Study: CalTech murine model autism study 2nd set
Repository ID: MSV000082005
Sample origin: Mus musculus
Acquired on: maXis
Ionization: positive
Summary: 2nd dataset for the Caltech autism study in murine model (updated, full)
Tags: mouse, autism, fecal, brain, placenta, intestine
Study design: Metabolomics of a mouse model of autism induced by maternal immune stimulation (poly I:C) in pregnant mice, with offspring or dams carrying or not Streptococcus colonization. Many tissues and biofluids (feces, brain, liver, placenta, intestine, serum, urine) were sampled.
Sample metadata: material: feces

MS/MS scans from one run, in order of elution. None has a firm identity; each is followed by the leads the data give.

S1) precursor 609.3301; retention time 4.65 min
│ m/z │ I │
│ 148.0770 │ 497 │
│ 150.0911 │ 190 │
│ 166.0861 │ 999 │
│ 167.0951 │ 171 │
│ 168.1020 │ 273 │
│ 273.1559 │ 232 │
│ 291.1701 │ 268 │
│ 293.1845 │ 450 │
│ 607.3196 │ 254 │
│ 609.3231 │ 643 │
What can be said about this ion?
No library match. No formula scored well. Low-mass fragments fit 150.0911 C9H12NO+.

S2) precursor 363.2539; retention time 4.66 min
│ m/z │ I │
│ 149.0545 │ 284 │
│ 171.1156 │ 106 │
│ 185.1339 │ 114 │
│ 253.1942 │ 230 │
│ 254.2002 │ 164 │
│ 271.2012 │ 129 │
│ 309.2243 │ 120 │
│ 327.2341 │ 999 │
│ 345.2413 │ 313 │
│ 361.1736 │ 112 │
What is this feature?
Ion formula probably C22H35O4+.

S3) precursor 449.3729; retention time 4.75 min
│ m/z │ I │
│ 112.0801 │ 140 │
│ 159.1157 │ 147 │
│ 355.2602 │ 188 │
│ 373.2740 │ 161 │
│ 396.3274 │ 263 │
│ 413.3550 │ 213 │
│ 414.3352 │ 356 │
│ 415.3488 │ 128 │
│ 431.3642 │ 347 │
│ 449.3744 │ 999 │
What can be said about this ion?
Ion formula probably C27H49N2O3+.
